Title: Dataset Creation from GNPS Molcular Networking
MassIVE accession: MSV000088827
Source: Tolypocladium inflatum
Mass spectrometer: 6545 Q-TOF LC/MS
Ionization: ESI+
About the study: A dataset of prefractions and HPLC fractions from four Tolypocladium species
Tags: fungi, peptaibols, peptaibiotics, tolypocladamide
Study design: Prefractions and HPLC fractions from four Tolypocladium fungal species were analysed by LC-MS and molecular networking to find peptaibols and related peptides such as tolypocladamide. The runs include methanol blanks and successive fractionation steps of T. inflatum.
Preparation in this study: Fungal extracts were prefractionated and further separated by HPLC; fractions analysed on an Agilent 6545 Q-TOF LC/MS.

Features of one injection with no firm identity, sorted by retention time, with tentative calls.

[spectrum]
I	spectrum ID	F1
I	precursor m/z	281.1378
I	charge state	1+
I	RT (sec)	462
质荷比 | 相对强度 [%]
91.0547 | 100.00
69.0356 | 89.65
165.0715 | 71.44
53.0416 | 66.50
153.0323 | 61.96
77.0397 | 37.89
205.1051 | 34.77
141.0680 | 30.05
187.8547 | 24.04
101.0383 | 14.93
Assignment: Assigned ions: 101.0383 C8H5+, 91.0547 C7H7+, 77.0397 C6H5+. Ion formula probably C15H21O5+.

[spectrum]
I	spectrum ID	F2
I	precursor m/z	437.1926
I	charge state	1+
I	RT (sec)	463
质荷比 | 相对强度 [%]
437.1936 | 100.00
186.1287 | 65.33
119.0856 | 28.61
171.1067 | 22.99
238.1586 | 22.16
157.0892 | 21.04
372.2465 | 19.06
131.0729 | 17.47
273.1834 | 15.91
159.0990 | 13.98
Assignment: Ion formula probably C24H30NaO6+. This scan alone may not settle the call. Much of the strong signal is not assigned to this ion.

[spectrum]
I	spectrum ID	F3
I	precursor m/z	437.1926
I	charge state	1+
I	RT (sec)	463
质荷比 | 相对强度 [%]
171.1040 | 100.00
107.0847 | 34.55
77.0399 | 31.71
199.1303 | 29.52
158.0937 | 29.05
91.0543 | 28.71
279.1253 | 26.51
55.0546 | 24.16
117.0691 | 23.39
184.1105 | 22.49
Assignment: Ion formula probably C24H30NaO6+. This scan alone may not settle the call.

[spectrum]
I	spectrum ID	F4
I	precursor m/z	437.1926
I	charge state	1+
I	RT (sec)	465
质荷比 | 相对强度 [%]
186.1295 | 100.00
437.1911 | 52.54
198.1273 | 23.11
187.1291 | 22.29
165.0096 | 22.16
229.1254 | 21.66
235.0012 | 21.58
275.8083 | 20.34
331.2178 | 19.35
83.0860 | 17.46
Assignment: By mass alone: 83.0860 C6H11+.

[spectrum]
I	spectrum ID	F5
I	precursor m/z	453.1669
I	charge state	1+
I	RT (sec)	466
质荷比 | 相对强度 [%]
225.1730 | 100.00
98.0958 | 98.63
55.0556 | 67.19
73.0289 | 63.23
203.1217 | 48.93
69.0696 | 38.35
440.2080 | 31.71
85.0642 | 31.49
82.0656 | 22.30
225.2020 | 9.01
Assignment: By mass alone: 82.0656 C5H8N+, 73.0289 C3H5O2+, 69.0696 C5H9+.

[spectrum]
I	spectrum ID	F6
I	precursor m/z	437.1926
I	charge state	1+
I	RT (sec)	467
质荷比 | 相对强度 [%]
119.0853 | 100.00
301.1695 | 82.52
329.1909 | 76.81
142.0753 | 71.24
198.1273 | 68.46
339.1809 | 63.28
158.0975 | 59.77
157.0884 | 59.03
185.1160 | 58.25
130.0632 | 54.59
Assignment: Ion formula probably C24H30NaO6+. This scan alone may not settle the call. Much of the strong signal is not assigned to this ion.

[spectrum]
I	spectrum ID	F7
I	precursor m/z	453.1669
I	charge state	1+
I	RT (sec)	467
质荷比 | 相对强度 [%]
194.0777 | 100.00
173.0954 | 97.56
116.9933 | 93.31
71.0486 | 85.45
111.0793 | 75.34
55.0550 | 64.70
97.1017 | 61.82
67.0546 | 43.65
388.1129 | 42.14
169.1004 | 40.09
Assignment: By mass alone: 97.1017 C7H13+, 67.0546 C5H7+, 55.0550 C4H7+.

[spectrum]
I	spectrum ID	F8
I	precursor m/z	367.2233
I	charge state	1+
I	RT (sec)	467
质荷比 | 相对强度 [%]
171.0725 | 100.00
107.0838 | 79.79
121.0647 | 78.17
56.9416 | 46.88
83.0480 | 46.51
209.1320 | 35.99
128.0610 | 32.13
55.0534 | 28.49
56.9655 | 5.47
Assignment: Main product ions: 209.1320 C16H17+, 121.0647 C8H9O+, 55.0534 C4H7+. Ion formula probably C22H32NaO3+.
